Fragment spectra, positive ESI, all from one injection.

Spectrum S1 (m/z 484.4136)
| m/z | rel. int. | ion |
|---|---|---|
| 484.415 | 100 | precursor |
| 425.376 | 17 | C30H49O+ loss of C2H5NO |
| 424.364 | 9 |  |
| 467.316 | 9 |  |
| 467.352 | 7 |  |
| 205.193 | 5 | C15H25+ |
| 219.209 | 5 | C16H27+ |
| 407.367 | 4 | C30H47+ loss of C2H7NO2 |
| 109.105 | 3 |  |
| 423.361 | 3 | C30H47O+ loss of C2H7NO |
| 426.367 | 2 |  |
| 95.085 | 2 | C7H11+ |
| 427.358 | 2 | C29H47O2+ loss of C3H7N |
| 449.345 | 2 |  |
Identity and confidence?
Ion formula probably C32H54NO2+. This ion alone may not settle the call. (p = 0.81). Elutes at 11.8 min.

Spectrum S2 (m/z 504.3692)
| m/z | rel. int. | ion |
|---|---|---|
| 469.332 | 100 | C30H45O4+ loss of H2O + NH3 |
| 504.368 | 78 | precursor |
| 487.345 | 75 | C30H47O5+ loss of NH3 |
| 453.335 | 41 |  |
| 459.344 | 40 | C29H47O4+ loss of CH3NO |
| 469.369 | 35 |  |
| 313.272 | 29 | C19H37O3+ loss of C11H13NO2 |
| 213.111 | 29 | C11H17O4+ |
| 231.130 | 27 |  |
| 455.343 | 22 |  |
| 488.347 | 21 |  |
| 437.337 | 20 |  |
| 488.364 | 19 |  |
| 486.375 | 16 |  |
Annotation?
Ion formula probably C30H50NO5+. (p = 0.85). Elutes at 11.7 min.

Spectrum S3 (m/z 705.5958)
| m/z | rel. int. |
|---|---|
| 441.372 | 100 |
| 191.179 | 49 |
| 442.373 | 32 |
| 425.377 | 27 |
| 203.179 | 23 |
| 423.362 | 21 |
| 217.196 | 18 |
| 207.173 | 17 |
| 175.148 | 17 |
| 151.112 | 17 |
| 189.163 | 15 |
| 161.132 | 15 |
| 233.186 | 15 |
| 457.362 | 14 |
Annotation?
No confident match or formula. Elutes at 11.6 min.

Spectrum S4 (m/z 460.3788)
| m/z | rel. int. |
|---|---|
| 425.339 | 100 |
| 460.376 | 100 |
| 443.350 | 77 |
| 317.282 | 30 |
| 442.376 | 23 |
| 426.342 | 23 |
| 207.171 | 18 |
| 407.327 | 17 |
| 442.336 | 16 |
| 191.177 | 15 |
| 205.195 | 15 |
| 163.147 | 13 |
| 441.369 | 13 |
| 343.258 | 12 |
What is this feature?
Ranked ion formulas (unconfirmed): C24H50N3O5+, score 0.56. If C24H50N3O5+: main product ions: 443.350 C24H47N2O5+, 425.339 C24H45N2O4+, 407.327 C24H43N2O3+, 343.258 C18H35N2O4+, 207.171 C9H23N2O3+, 205.195 C15H25+. Mass differences fit NH3 to 443.350, H2O + NH3 to 425.339. Elutes at 11.4 min.

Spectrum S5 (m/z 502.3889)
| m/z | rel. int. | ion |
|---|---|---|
| 485.364 | 100 | C31H49O4+ loss of NH3 |
| 467.354 | 88 | C31H47O3+ loss of H2O + NH3 |
| 502.390 | 44 | precursor |
| 383.327 | 41 | C27H43O+ loss of C4H9NO3 |
| 423.361 | 20 | C30H47O+ loss of CH5NO3 |
| 468.351 | 17 | C30H46NO3+ loss of CH6O |
| 103.040 | 16 | C4H7O3+ |
| 486.362 | 14 | C30H48NO4+ loss of CH4 |
| 442.379 | 12 |  |
| 449.334 | 11 |  |
| 405.350 | 10 | C30H45+ loss of CH7NO4 |
| 407.326 | 10 | C29H43O+ loss of C2H9NO3 |
| 441.384 | 9 |  |
| 484.386 | 9 |  |
Which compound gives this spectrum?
Composition C31H52NO4+; not identified further. This scan alone may not settle the call. (p = 0.94). Elutes at 12.0 min.

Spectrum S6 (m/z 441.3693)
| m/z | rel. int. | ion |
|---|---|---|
| 441.367 | 100 | precursor |
| 423.356 | 43 |  |
| 425.342 | 28 | C29H45O2+ loss of CH4 |
| 217.193 | 19 | C16H25+ |
| 203.177 | 18 |  |
| 191.178 | 18 |  |
| 109.101 | 16 | C8H13+ |
| 177.161 | 14 |  |
| 407.357 | 14 |  |
| 149.022 | 14 |  |
| 135.115 | 13 |  |
| 149.131 | 12 |  |
| 205.196 | 11 | C15H25+ |
| 405.349 | 11 | C30H45+ loss of 2 H2O |
What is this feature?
Composition C30H49O2+; not identified further. Class: Prenol lipids. (p = 0.95). Elutes at 11.4 min.

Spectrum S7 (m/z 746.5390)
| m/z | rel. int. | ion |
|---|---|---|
| 138.090 | 100 | C8H12NO+ |
| 410.324 | 100 | C24H44NO4+ |
| 532.472 | 88 | C34H62NO3+ |
| 566.475 | 73 | C34H64NO5+ loss of C6H12O6 |
| 272.258 | 53 | C16H34NO2+ |
| 728.527 | 44 | C40H74NO10+ loss of H2O |
| 548.470 | 38 | C34H62NO4+ loss of C6H14O7 |
| 126.092 | 35 | C7H12NO+ |
| 392.316 | 32 | C24H42NO3+ |
| 276.229 | 29 |  |
| 261.221 | 26 | C18H29O+ |
| 243.208 | 25 | C18H27+ |
| 567.478 | 24 |  |
| 260.236 | 23 | C18H30N+ |
Which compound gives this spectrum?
A weak lead: HexCer 34:2;O5, C40H75NO11, [M+H]+. (p = 0.55). Elutes at 11.6 min.

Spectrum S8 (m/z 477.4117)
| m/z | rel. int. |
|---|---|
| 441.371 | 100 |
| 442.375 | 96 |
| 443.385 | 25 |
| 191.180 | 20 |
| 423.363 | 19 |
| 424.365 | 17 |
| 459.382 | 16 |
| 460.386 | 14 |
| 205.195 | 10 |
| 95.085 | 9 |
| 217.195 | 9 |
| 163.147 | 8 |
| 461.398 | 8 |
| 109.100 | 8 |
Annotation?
Likely formula C30H50O3 ([M+NH4]+, ion C30H54NO3+). The selected precursor is its M+1 isotope peak. (p = 0.89). Elutes at 11.8 min.

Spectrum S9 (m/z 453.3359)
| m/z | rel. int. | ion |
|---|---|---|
| 453.335 | 100 | precursor |
| 435.325 | 25 | C30H43O2+ loss of H2O |
| 437.341 | 23 |  |
| 419.331 | 6 |  |
| 407.328 | 6 | C29H43O+ loss of CH2O2 |
| 436.332 | 5 |  |
| 395.287 | 5 |  |
| 207.176 | 5 | C14H23O+ |
| 219.172 | 3 | C15H23O+ |
| 189.162 | 3 |  |
| 95.085 | 3 | C7H11+ |
| 205.198 | 3 |  |
| 163.147 | 3 |  |
| 201.127 | 3 | C14H17O+ |
Best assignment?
Ion formula probably C30H45O3+. (p = 0.64). Elutes at 11.9 min.

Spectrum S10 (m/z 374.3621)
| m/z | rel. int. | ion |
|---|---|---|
| 321.313 | 100 | C22H41O+ loss of 2 H2O + NH3 |
| 339.326 | 76 | C22H43O2+ loss of H2O + NH3 |
| 303.301 | 46 | C22H39+ loss of H9NO3 |
| 227.198 | 31 |  |
| 209.187 | 28 |  |
| 135.116 | 27 |  |
| 167.143 | 26 | C11H19O+ |
| 177.161 | 23 |  |
| 199.174 | 22 |  |
| 139.108 | 21 |  |
| 125.132 | 21 | C9H17+ |
| 237.222 | 20 |  |
| 322.316 | 20 |  |
| 185.157 | 20 |  |
What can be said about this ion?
Likely formula C22H44O3 ([M+NH4]+, ion C22H48NO3+). (p = 0.90). Elutes at 11.5 min.

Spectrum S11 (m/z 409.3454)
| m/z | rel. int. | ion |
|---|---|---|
| 409.342 | 100 | precursor |
| 217.196 | 35 | C16H25+ loss of C13H20O |
| 191.143 | 21 | C13H19O+ |
| 203.177 | 21 |  |
| 95.086 | 15 | C7H11+ |
| 165.127 | 14 | C11H17O+ |
| 177.162 | 13 |  |
| 149.132 | 13 |  |
| 121.101 | 12 |  |
| 187.149 | 12 | C14H19+ |
| 205.191 | 11 |  |
| 191.177 | 10 |  |
| 161.133 | 9 |  |
| 133.101 | 9 | C10H13+ |
Annotation?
Composition C29H45O+; not identified further. This scan alone may not settle the call. (p = 0.96). Elutes at 12.1 min.

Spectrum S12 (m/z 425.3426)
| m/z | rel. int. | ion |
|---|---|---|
| 425.340 | 100 | precursor |
| 109.101 | 24 | C8H13+ |
| 407.365 | 18 |  |
| 191.177 | 17 |  |
| 203.180 | 13 |  |
| 189.163 | 12 |  |
| 207.171 | 12 |  |
| 407.324 | 10 |  |
| 217.192 | 10 |  |
| 215.179 | 8 | C16H23+ |
| 177.165 | 8 |  |
| 147.119 | 7 |  |
| 137.130 | 7 |  |
| 219.171 | 6 | C15H23O+ |
Identity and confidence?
Composition C29H45O2+; not identified further. This scan alone may not settle the call. (p = 0.93). Elutes at 11.5 min.

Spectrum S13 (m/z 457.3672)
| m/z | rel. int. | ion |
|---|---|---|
| 441.372 | 100 |  |
| 439.355 | 54 | C30H47O2+ loss of H2O |
| 457.366 | 53 | precursor |
| 423.360 | 34 |  |
| 203.179 | 23 |  |
| 217.194 | 21 | C16H25+ |
| 177.164 | 21 |  |
| 440.359 | 20 |  |
| 191.179 | 17 |  |
| 423.327 | 15 | C29H43O2+ loss of CH6O |
| 221.189 | 12 | C15H25O+ |
| 421.345 | 10 | C30H45O+ loss of 2 H2O |
| 201.162 | 10 | C15H21+ |
| 109.101 | 9 | C8H13+ |
Best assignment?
Composition C30H49O3+; not identified further. (p = 1.00). Elutes at 11.9 min.

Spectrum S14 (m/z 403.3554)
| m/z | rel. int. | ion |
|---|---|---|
| 403.354 | 100 | precursor |
| 205.194 | 41 | C15H25+ loss of C12H22O2 |
| 385.345 | 36 | C27H45O+ loss of H2O |
| 109.101 | 15 | C8H13+ |
| 219.208 | 12 |  |
| 95.085 | 12 | C7H11+ |
| 163.149 | 11 |  |
| 181.156 | 10 |  |
| 123.119 | 10 |  |
| 111.080 | 9 | C7H11O+ |
| 386.352 | 8 |  |
| 167.144 | 8 | C11H19O+ |
| 184.072 | 8 |  |
| 137.132 | 7 | C10H17+ |
What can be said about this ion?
Likely formula C27H46O2 ([M+H]+, ion C27H47O2+). (p = 0.85). Elutes at 11.5 min.

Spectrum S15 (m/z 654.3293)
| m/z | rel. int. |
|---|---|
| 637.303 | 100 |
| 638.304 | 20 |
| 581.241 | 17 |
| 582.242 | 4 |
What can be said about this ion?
Ranked ion formulas (unconfirmed): C42H44N3O4+, score 0.18; C30H56NO10S2+, score 0.09. Mass differences fit NH3 to 637.303. Elutes at 11.5 min.

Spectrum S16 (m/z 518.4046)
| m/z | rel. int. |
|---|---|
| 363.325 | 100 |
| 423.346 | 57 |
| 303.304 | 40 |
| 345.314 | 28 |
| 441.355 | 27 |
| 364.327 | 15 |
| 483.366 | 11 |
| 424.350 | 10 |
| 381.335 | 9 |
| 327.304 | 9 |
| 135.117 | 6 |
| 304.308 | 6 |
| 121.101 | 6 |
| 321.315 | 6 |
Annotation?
Composition C28H56NO7+; not identified further. This scan alone may not settle the call. Much of the strong signal is not assigned to this ion. Elutes at 12.0 min.

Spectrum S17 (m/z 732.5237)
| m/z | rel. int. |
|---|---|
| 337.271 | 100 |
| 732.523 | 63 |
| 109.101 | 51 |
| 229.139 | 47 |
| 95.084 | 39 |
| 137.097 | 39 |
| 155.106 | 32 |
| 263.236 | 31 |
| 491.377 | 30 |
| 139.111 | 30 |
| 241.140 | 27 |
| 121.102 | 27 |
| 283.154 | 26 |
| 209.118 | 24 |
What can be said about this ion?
Unassigned. Elutes at 11.6 min.

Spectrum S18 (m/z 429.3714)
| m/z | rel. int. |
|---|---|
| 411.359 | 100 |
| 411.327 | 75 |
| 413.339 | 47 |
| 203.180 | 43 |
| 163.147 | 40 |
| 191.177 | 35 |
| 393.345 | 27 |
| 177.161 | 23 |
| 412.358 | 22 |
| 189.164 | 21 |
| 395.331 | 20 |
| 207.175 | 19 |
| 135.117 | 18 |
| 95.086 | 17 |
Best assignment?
Mass differences fit H2O to 411.359. Low-mass fragments fit 95.086 C7H11+. Elutes at 11.4 min.

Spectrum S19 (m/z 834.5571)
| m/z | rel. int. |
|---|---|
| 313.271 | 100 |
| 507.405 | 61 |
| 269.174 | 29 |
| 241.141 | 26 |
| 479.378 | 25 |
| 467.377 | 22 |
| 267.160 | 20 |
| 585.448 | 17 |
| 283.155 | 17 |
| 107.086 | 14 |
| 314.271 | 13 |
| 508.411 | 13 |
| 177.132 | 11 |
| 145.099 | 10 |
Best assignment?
No annotation. Elutes at 11.9 min.

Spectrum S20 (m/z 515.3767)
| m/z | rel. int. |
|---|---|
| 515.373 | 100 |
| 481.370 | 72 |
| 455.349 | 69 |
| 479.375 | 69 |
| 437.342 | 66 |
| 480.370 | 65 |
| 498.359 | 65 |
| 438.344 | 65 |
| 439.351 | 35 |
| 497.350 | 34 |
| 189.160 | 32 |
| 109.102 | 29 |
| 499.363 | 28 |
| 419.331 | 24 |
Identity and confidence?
Ion formula probably C32H51O5+. This scan alone may not settle the call. Elutes at 11.7 min.

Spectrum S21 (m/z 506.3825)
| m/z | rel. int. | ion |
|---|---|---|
| 471.341 | 100 | C30H47O4+ loss of H2O + NH3 |
| 506.377 | 93 | precursor |
| 455.348 | 56 |  |
| 489.359 | 49 | C30H49O5+ loss of NH3 |
| 429.336 | 46 | C28H45O3+ loss of C2H7NO2 |
| 453.332 | 31 | C30H45O3+ loss of 2 H2O + NH3 |
| 490.351 | 19 | C29H48NO5+ loss of CH4 |
| 191.178 | 17 |  |
| 489.403 | 15 |  |
| 163.148 | 15 |  |
| 177.164 | 13 |  |
| 149.131 | 12 |  |
| 488.353 | 12 |  |
| 137.134 | 12 | C10H17+ |
Which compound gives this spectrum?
Ion formula probably C30H52NO5+. (p = 0.59). Elutes at 11.4 min.

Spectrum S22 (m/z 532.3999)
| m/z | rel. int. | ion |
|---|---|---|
| 497.363 | 100 | C32H49O4+ loss of H2O + NH3 |
| 455.356 | 57 | C30H47O3+ loss of C2H7NO2 |
| 515.370 | 54 | C32H51O5+ loss of NH3 |
| 532.401 | 41 | precursor |
| 437.334 | 26 |  |
| 498.363 | 25 | C31H48NO4+ loss of CH6O |
| 191.177 | 18 |  |
| 479.348 | 11 | C32H47O3+ loss of 2 H2O + NH3 |
| 177.161 | 10 |  |
| 481.368 | 10 |  |
| 329.249 | 10 | C22H33O2+ |
| 247.170 | 10 | C16H23O2+ |
| 133.099 | 10 | C10H13+ |
| 231.173 | 10 | C16H23O+ |
What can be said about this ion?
Ion formula probably C32H54NO5+. (p = 0.76). Elutes at 11.8 min.

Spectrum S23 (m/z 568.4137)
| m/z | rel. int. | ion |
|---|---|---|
| 551.385 | 100 |  |
| 425.376 | 87 | C30H49O+ loss of C2H9NO6 |
| 247.205 | 41 | C17H27O+ |
| 407.369 | 38 | C30H47+ loss of C2H11NO7 |
| 259.206 | 37 | C18H27O+ |
| 127.016 | 33 |  |
| 552.384 | 27 | C31H54NO7+ loss of CH4 |
| 426.381 | 20 |  |
| 229.193 | 15 | C17H25+ |
| 241.197 | 13 | C18H25+ |
| 408.374 | 12 |  |
| 98.984 | 11 |  |
| 123.118 | 11 |  |
| 201.164 | 11 | C15H21+ |
What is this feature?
Ion formula probably C32H58NO7+. This ion alone may not settle the call. (p = 0.68). Elutes at 12.0 min.

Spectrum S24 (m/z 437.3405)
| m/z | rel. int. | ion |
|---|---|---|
| 437.341 | 100 | precursor |
| 419.325 | 14 | C30H43O+ loss of H2O |
| 233.151 | 6 | C15H21O2+ |
| 421.335 | 5 |  |
| 401.332 | 5 |  |
| 420.334 | 5 |  |
| 189.162 | 4 |  |
| 205.198 | 4 |  |
| 109.104 | 4 |  |
| 125.097 | 3 | C8H13O+ |
| 205.158 | 3 | C14H21O+ |
| 191.180 | 3 |  |
| 173.131 | 3 | C13H17+ |
| 339.271 | 3 | C24H35O+ loss of C6H10O |
Which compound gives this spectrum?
Ion formula probably C30H45O2+. (p = 0.54). Elutes at 11.9 min.

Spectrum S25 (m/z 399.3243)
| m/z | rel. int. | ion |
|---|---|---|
| 399.324 | 100 | precursor |
| 381.315 | 24 | C27H41O+ loss of H2O |
| 205.197 | 10 | C15H25+ loss of C12H18O2 |
| 369.314 | 9 | C26H41O+ loss of CH2O |
| 179.104 | 8 | C11H15O2+ |
| 382.313 | 6 |  |
| 95.086 | 6 | C7H11+ |
| 175.148 | 5 | C13H19+ |
| 109.100 | 5 | C8H13+ |
| 177.158 | 4 |  |
| 184.076 | 4 |  |
| 383.293 | 4 | C26H39O2+ loss of CH4 |
| 203.188 | 4 |  |
| 145.100 | 4 | C11H13+ |
Annotation?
Ion formula probably C27H43O2+. (p = 0.85). Elutes at 11.9 min.
Structure candidates, most likely first: Calcitriol, C=C1C(=CC=C2CCCC3(C)C2CCC3C(C)CCCC(C)(C)O)CC(O)CC1O as [M+H-H2O]+: 23%; Tacalcitol, C=C1C(=CC=C2CCCC3(C)C2CCC3C(C)CCC(O)C(C)C)CC(O)CC1O as [M+H-H2O]+: 4%; CC1(C)CCC23CCC4(C)C(CCC5C6(C)CCC(=O)C6CCC54C)C2C1OC3 as [M+H]+: 4%; none of these: 69%

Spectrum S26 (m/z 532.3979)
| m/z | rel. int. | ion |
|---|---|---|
| 455.347 | 100 | C30H47O3+ loss of C2H7NO2 |
| 481.363 | 76 |  |
| 497.364 | 50 | C32H49O4+ loss of H2O + NH3 |
| 437.339 | 39 | C30H45O2+ loss of C2H9NO3 |
| 515.374 | 31 | C32H51O5+ loss of NH3 |
| 187.148 | 26 | C14H19+ |
| 532.400 | 24 | precursor |
| 161.134 | 23 |  |
| 175.147 | 22 | C13H19+ |
| 135.115 | 21 |  |
| 201.160 | 19 |  |
| 109.101 | 17 | C8H13+ |
| 482.372 | 17 |  |
| 249.183 | 17 | C16H25O2+ |
What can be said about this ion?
Likely formula C32H50O5 ([M+NH4]+, ion C32H54NO5+). (p = 0.83). Elutes at 11.5 min.

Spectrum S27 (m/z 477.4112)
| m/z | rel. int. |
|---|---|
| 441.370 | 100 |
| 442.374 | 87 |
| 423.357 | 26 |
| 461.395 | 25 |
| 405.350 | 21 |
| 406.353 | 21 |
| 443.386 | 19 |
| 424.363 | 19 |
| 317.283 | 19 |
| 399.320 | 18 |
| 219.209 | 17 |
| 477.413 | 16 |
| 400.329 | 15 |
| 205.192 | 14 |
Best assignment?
Ion formula probably C30H54NO3+. The selected precursor is its M+1 isotope peak. (p = 0.74). Elutes at 11.4 min.

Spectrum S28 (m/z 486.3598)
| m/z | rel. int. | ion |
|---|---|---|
| 469.330 | 100 | C30H45O4+ loss of NH3 |
| 486.356 | 66 | precursor |
| 451.319 | 42 | C30H43O3+ loss of H2O + NH3 |
| 470.329 | 23 | C29H44NO4+ loss of CH4 |
| 425.329 | 14 |  |
| 453.330 | 13 |  |
| 135.114 | 10 |  |
| 149.131 | 9 |  |
| 426.363 | 8 |  |
| 423.333 | 8 |  |
| 468.353 | 6 |  |
| 452.309 | 6 |  |
| 233.161 | 6 |  |
| 121.098 | 6 |  |
What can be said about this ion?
Ion formula probably C30H48NO4+. (p = 0.57). Elutes at 11.5 min.
Structure candidates for C30H44O4 [M+NH4]+, most likely first: Ganoderic acid dm, CC(=CCCC(C)C1CCC2(C)C3=C(CCC12C)C1(C)CCC(=O)C(C)(C)C1CC3=O)C(=O)O: 17%; none of these: 83%

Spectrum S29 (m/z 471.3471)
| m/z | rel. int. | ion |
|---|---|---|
| 471.347 | 100 | precursor |
| 453.334 | 91 | C30H45O3+ loss of H2O |
| 455.350 | 63 |  |
| 437.339 | 56 |  |
| 454.345 | 52 |  |
| 454.356 | 52 |  |
| 435.322 | 23 | C30H43O2+ loss of 2 H2O |
| 427.356 | 18 | C29H47O2+ loss of CO2 |
| 205.194 | 15 | C15H25+ |
| 426.367 | 14 |  |
| 425.339 | 13 | C29H45O2+ loss of CH2O2 |
| 436.331 | 12 |  |
| 411.325 | 11 | C28H43O2+ loss of C2H4O2 |
| 203.177 | 8 |  |
What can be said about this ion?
Likely formula C30H46O4 ([M+H]+, ion C30H47O4+). (p = 0.75). Elutes at 11.6 min.

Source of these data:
Sample origin: Euphorbia fiherenensis
Acquired on: Maxis II q-TOF
Preparation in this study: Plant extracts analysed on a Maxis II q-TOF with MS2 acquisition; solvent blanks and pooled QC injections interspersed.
Dataset: Various plant parts
Tags: Euphorbia, LC-MS
